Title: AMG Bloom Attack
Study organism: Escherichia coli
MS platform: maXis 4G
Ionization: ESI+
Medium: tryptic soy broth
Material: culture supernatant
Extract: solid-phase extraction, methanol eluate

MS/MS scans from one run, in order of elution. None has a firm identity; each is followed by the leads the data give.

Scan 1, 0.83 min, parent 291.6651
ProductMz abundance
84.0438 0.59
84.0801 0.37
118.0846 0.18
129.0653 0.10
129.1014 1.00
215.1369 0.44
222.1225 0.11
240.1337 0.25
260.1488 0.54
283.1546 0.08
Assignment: Small ions: 84.0801 C5H10N+. Commonly read as 84.0801 (lysine or pipecolate immonium), though other structures fit.

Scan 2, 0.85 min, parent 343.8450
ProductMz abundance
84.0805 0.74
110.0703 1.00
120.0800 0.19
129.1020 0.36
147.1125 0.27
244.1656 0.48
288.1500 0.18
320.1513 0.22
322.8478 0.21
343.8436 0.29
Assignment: Small ions: 84.0805 C5H10N+. Commonly read as 84.0805 (lysine or pipecolate immonium), though other structures fit.

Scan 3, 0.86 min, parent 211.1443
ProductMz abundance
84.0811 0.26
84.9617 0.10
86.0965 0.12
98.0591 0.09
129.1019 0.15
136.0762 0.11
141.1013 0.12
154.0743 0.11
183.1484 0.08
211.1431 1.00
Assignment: Tentative composition C11H19N2O2+.
Annotated peaks: 84.0811 = C5H10N+ (loss of C6H9NO2); 86.0965 = C5H12N+ (loss of C6H7NO2); 98.0591 = C5H8NO+ (loss of C6H11NO); 129.1019 = C6H13N2O+ (loss of C5H6O); 136.0762 = C8H10NO+ (loss of C3H9NO); 141.1013 = C7H13N2O+ (loss of C4H6O); 183.1484 = C10H19N2O+ (loss of CO); 211.1431 = C11H19N2O2+ precursor
Chance of each structure for C11H18N2O2 [M+H]+: Cyclo(proline-leucine), CC(C)CC1NC(=O)C2CCCN2C1=O (0.10); not listed (0.90)

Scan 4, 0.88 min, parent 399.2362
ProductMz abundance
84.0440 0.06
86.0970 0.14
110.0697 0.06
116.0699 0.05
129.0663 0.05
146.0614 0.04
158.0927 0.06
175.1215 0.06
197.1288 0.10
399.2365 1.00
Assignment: [M+H]+ of C17H30N6O5; a weak lead is Pyroglutamylisoleucylarginine, CCC(C)C(NC(=O)C1CCC(=O)N1)C(=O)NC(CCCN=C(N)N)C(=O)O or something close to it.
Annotated peaks: 84.0440 = C4H6NO+; 86.0970 = C5H12N+; 110.0697 = C5H8N3+; 116.0699 = C5H10NO2+; 129.0663 = C5H9N2O2+; 158.0927 = C6H12N3O2+; 175.1215 = C11H15N2+; 197.1288 = C10H17N2O2+; 399.2365 = C17H31N6O5+ precursor
Chance of each structure for C17H30N6O5 [M+H]+: Pyroglutamylisoleucylarginine, CCC(C)C(NC(=O)C1CCC(=O)N1)C(=O)NC(CCCN=C(N)N)C(=O)O (0.14); CC(C)CC(NC(=O)C1CCC(=O)N1)C(=O)NC(CCCN=C(N)N)C(=O)O (0.10); not listed (0.76)

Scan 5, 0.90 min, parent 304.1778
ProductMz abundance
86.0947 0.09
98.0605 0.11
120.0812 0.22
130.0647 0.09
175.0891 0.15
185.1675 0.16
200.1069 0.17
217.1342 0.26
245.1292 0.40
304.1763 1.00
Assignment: Tentative composition C15H22N5O2+.
Annotated peaks: 86.0947 = C5H12N+; 98.0605 = C5H8NO+; 120.0812 = C8H10N+ (loss of C7H12N4O2); 130.0647 = C9H8N+ (loss of C6H14N4O2); 200.1069 = C13H14NO+ (loss of C2H8N4O); 217.1342 = C13H17N2O+ (loss of C2H5N3O); 245.1292 = C14H17N2O2+ (loss of CH5N3); 304.1763 = C15H22N5O2+ precursor
Chance of each structure for C15H21N5O2 [M+H]+: N=C(N)NCCCC1NC(=O)C(Cc2ccccc2)NC1=O (0.48); not listed (0.52)

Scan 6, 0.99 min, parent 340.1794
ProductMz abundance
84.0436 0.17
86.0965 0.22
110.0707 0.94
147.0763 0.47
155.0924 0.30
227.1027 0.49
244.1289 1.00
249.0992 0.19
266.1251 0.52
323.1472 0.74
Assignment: [M+H]+ of C18H21N5O2; a weak lead is Alogliptin, Cn1c(=O)cc(N2CCCC(N)C2)n(Cc2ccccc2C#N)c1=O or something close to it. A better scan would help confirm this.
Annotated peaks: 84.0436 = C4H6NO+; 86.0965 = C5H12N+; 110.0707 = C5H8N3+; 155.0924 = C6H11N4O+ (loss of C12H11NO); 323.1472 = C18H19N4O2+ (loss of NH3)
Chance of each structure for C18H21N5O2 [M+H]+: Alogliptin, Cn1c(=O)cc(N2CCCC(N)C2)n(Cc2ccccc2C#N)c1=O (0.38); not listed (0.62)

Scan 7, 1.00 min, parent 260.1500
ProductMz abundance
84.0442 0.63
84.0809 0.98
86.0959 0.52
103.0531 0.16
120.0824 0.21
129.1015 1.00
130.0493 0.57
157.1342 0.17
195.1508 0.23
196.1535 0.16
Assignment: [M+H]+ of C13H17N5O; a weak lead is 1,N6-Hydroxy-epoxyoctenal-adenine, CCCCCC(O)c1cnc2c3[nH]cnc3ncn12 or something close to it. This spectrum alone may not be enough to confirm it.
Annotated peaks: 84.0442 = C4H6NO+ (loss of C9H12N4); 84.0809 = C5H10N+ (loss of C8H8N4O); 86.0959 = C5H12N+ (loss of C8H6N4O); 103.0531 = C8H7+ (loss of C5H11N5O); 129.1015 = C6H13N2O+ (loss of C7H5N3)
Chance of each structure for C13H17N5O [M+H]+: 1,N6-Hydroxy-epoxyoctenal-adenine, CCCCCC(O)c1cnc2c3[nH]cnc3ncn12 (0.44); not listed (0.56)

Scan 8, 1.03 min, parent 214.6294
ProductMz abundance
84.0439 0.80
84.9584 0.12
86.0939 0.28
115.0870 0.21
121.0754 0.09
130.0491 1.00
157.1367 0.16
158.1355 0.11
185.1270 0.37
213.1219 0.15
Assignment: Unassigned.

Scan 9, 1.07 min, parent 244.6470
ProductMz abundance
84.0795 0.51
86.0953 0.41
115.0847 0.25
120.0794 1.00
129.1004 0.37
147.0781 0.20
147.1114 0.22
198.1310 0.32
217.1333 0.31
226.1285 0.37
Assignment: No annotation.

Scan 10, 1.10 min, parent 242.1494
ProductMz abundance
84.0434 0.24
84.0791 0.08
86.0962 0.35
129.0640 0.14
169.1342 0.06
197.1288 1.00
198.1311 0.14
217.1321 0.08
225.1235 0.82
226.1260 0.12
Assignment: [M+H]+ of C11H19N3O3; a weak lead is CC(C)CC1NC(=O)C(CCC(N)=O)NC1=O or something close to it.
Annotated peaks: 84.0434 = C4H6NO+ (loss of C7H14N2O2); 84.0791 = C5H10N+ (loss of C6H10N2O3); 86.0962 = C5H12N+ (loss of C6H8N2O3); 129.0640 = C5H9N2O2+ (loss of C6H11NO); 169.1342 = C9H17N2O+ (loss of C2H3NO2); 197.1288 = C10H17N2O2+ (loss of CH3NO); 225.1235 = C11H17N2O3+ (loss of NH3)
Chance of each structure for C11H19N3O3 [M+H]+: CC(C)CC1NC(=O)C(CCC(N)=O)NC1=O (0.60); 3-(5-butan-2-yl-3,6-dioxopiperazin-2-yl)propanamide, CCC(C)C1NC(=O)C(CCC(N)=O)NC1=O (in silico) (0.03); not listed (0.37)

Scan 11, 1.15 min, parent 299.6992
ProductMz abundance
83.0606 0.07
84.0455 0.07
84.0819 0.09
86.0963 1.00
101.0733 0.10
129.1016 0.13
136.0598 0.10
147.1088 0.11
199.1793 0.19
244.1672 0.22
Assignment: Small ions: 86.0963 C5H12N+, 84.0819 C5H10N+, 84.0455 C4H6NO+, 83.0606 C4H7N2+. Commonly read as 86.0963 (leucine or isoleucine immonium), though other structures fit.

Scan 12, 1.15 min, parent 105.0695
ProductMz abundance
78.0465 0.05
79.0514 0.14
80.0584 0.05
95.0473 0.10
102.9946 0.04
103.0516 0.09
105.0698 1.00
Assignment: Composition C8H9+; not identified further. A better scan would help confirm this.

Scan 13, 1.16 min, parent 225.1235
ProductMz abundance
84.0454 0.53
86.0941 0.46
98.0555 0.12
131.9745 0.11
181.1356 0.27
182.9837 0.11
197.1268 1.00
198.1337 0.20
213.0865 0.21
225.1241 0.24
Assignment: Tentative composition C11H17N2O3+.

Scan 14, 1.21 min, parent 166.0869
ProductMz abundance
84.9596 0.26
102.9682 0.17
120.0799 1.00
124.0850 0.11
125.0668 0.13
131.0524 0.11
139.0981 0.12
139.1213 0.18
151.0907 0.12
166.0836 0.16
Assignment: C9H12NO2+; most likely C9H11NO2 as [M+H]+. No structure assigned.

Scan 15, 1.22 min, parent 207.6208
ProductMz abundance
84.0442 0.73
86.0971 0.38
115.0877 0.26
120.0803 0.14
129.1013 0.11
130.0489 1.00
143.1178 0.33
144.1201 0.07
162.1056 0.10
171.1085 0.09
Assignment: Unassigned.

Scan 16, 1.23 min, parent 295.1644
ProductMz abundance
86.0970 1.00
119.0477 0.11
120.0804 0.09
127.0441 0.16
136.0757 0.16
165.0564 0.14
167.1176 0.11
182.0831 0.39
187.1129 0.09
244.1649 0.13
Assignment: [M+H]+ of C15H22N2O4; a weak lead is H-Leu-Tyr-OH, CC(C)CC(N)C(=O)NC(Cc1ccc(O)cc1)C(=O)O or something close to it.
Annotated peaks: 86.0970 = C5H12N+; 119.0477 = C8H7O+ (loss of C7H16N2O3); 120.0804 = C8H10N+ (loss of C7H13NO4); 136.0757 = C8H10NO+ (loss of C7H13NO3); 167.1176 = C9H15N2O+ (loss of C6H8O3); 187.1129 = C13H15O+ (loss of C2H8N2O3)
Chance of each structure for C15H22N2O4 [M+H]+: H-Leu-Tyr-OH, CC(C)CC(N)C(=O)NC(Cc1ccc(O)cc1)C(=O)O (0.43); Ile-Tyr, CCC(C)C(N)C(=O)NC(Cc1ccc(O)cc1)C(=O)O (0.21); not listed (0.36)

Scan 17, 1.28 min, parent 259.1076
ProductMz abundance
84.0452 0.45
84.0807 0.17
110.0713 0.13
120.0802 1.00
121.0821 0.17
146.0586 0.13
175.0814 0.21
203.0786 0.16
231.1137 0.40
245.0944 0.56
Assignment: C14H15N2O3+; most likely C14H14N2O3 as [M+H]+. No structure assigned. A better scan would help confirm this.
Annotated peaks: 84.0452 = C4H6NO+ (loss of C10H9NO2); 84.0807 = C5H10N+ (loss of C9H5NO3); 120.0802 = C8H10N+ (loss of C6H5NO3); 146.0586 = C9H8NO+ (loss of C5H7NO2); 231.1137 = C13H15N2O2+ (loss of CO)

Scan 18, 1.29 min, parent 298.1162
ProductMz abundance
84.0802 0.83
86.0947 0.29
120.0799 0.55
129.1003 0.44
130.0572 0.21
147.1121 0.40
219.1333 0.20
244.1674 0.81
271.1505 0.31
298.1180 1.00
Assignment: Composition C14H17N3NaO3+; not identified further. Another ion of the same compound would help confirm this.

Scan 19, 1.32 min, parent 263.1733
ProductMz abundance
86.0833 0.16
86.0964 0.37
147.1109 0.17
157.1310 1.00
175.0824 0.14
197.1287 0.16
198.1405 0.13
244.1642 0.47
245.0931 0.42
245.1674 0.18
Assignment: Small ions: 147.1109 C6H15N2O2+, 86.0964 C5H12N+. Commonly read as 86.0964 (leucine or isoleucine immonium), though other structures fit.

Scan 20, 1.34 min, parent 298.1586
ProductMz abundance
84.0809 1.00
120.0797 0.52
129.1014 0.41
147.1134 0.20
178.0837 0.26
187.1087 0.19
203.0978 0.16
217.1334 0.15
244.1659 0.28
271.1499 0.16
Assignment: Tentative formulas, best first: C14H24N3O2S+ 0.11. Small ions: 84.0809 C5H10N+. Commonly read as 84.0809 (lysine or pipecolate immonium), though other structures fit.

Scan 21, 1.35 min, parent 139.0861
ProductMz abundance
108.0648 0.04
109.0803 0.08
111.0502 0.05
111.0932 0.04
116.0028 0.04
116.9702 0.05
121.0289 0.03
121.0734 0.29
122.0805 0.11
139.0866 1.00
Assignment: Composition C7H11N2O+; not identified further. A better scan would help confirm this.

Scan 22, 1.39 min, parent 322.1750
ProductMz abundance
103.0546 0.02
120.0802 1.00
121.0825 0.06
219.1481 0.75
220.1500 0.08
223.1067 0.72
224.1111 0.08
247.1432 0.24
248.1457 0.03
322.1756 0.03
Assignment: [M+H]+ of C16H23N3O4; probably Val-Phe-Gly, CC(C)C(N)C(=O)NC(Cc1ccccc1)C(=O)NCC(=O)O or a near isomer.
Annotated peaks: 120.0802 = C8H10N+; 219.1481 = C13H19N2O+ (loss of C3H5NO3); 223.1067 = C11H15N2O3+ (loss of C5H9NO); 247.1432 = C14H19N2O2+ (loss of C2H5NO2); 322.1756 = C16H24N3O4+ precursor
Chance of each structure for C16H23N3O4 [M+H]+: Val-Phe-Gly, CC(C)C(N)C(=O)NC(Cc1ccccc1)C(=O)NCC(=O)O (0.79); not listed (0.21)

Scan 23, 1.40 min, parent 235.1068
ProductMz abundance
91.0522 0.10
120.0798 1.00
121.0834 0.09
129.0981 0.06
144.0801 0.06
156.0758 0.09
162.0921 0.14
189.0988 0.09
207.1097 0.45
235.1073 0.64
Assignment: C12H15N2O3+; most likely C12H14N2O3 as [M+H]+. No structure assigned. A better scan would help confirm this.
Annotated peaks: 120.0798 = C8H10N+ (loss of C4H5NO3); 144.0801 = C10H10N+ (loss of C2H5NO3); 162.0921 = C10H12NO+ (loss of C2H3NO2); 235.1073 = C12H15N2O3+ precursor
Chance of each structure for C12H14N2O3 [M+H]+: CYCLO(-PHE-SER), O=C1NC(Cc2ccccc2)C(=O)NC1CO (0.12); not listed (0.88)

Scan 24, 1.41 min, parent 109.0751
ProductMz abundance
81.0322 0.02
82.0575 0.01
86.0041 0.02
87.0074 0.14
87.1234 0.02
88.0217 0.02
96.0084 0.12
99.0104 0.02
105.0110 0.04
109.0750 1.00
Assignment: Tentative composition C6H9N2+. A better scan would help confirm this.

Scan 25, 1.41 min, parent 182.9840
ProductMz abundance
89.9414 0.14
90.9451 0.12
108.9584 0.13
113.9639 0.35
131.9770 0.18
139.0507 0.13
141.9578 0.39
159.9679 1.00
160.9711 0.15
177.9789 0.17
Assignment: Reads as inorganic or metal-containing ion. A better scan would help confirm this.

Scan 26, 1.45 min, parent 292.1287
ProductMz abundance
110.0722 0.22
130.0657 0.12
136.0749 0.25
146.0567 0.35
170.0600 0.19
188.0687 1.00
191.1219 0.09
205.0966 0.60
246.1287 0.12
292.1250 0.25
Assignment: [M+H]+ of C14H17N3O4; probably NC(CO)C(=O)NC(Cc1c[nH]c2ccccc12)C(=O)O or a near isomer. Likely class: Carboxylic acids and derivatives.
Annotated peaks: 130.0657 = C9H8N+ (loss of C5H10N2O4); 136.0749 = C8H10NO+ (loss of C6H8N2O3); 146.0567 = C4H8N3O3+ (loss of C10H10O); 170.0600 = C11H8NO+ (loss of C3H10N2O3); 188.0687 = C11H10NO2+ (loss of C3H8N2O2); 205.0966 = C11H13N2O2+ (loss of C3H5NO2); 292.1250 = C14H18N3O4+ precursor
Chance of each structure for C14H17N3O4 [M+H]+: NC(CO)C(=O)NC(Cc1c[nH]c2ccccc12)C(=O)O (0.70); NC(COC(=O)C(N)Cc1c[nH]c2ccccc12)C(=O)O (0.04); not listed (0.26)

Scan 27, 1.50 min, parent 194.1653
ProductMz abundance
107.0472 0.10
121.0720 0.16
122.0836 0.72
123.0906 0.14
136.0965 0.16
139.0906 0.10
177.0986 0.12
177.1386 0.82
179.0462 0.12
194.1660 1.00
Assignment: C11H20N3+; most likely C11H19N3 as [M+H]+. No structure assigned. A better scan would help confirm this.
Annotated peaks: 123.0906 = C7H11N2+ (loss of C4H9N); 177.1386 = C11H17N2+ (loss of NH3); 194.1660 = C11H20N3+ precursor

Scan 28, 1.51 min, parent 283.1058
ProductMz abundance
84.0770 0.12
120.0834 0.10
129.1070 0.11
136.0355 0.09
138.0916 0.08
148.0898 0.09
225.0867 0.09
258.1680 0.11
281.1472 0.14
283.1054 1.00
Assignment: Composition C14H16N2NaO3+; not identified further. Another ion of the same compound would help confirm this.

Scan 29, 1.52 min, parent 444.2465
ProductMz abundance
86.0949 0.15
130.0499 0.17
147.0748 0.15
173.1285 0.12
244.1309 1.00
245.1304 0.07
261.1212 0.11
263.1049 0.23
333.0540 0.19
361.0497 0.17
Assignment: C19H34N5O7+; most likely C19H33N5O7 as [M+H]+. No structure assigned. A better scan would help confirm this.
Annotated peaks: 86.0949 = C5H12N+; 130.0499 = C5H8NO3+; 173.1285 = C8H17N2O2+; 261.1212 = C9H17N4O5+ (loss of C10H17NO2)

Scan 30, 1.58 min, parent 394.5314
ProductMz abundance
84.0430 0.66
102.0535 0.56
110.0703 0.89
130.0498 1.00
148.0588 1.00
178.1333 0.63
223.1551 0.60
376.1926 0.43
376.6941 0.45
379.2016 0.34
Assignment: Small ions: 102.0535 C4H8NO2+.

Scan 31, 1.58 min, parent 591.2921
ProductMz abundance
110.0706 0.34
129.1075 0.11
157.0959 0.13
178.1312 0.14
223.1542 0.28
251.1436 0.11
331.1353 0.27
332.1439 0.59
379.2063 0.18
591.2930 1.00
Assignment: Unassigned.

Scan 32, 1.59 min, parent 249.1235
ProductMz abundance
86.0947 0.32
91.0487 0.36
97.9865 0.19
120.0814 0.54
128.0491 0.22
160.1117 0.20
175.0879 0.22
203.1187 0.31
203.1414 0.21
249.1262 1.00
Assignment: Tentative formulas, best first: C13H17N2O3+ 0.86. The first would be C13H16N2O3 as [M+H]+. Assuming C13H17N2O3+: main product ions: 203.1187 C12H15N2O+, 175.0879 C10H11N2O+, 160.1117 C11H14N+, 128.0491 C9H6N+, 120.0814 C8H10N+, 97.9865 C3NO3+, 91.0487 C2H7N2O2+, 86.0947 C5H12N+. Losses from the precursor: CH2O2 to 203.1187, C5H7NO3 to 120.0814.

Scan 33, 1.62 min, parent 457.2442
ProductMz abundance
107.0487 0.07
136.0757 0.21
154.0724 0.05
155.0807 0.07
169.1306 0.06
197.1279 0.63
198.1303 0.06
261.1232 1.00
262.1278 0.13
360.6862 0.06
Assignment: [M+H]+ of C24H32N4O5; a weak lead is Mabetailiamide, CC(C)C1NC(=O)C2CCCN2C(=O)C(Cc2ccc(O)cc2)NC(=O)C2CCCN2C1=O or something close to it.
Annotated peaks: 107.0487 = C7H7O+; 136.0757 = C8H10NO+; 155.0807 = C7H11N2O2+; 197.1279 = C10H17N2O2+; 261.1232 = C14H17N2O3+ (loss of C10H16N2O2)
Chance of each structure for C24H32N4O5 [M+H]+: Mabetailiamide, CC(C)C1NC(=O)C2CCCN2C(=O)C(Cc2ccc(O)cc2)NC(=O)C2CCCN2C1=O (0.59); not listed (0.41)

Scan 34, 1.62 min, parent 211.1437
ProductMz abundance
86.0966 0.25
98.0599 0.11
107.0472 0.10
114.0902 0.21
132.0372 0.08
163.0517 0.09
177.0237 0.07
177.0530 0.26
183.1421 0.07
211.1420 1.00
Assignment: Composition C11H19N2O2+; not identified further. A better scan would help confirm this.
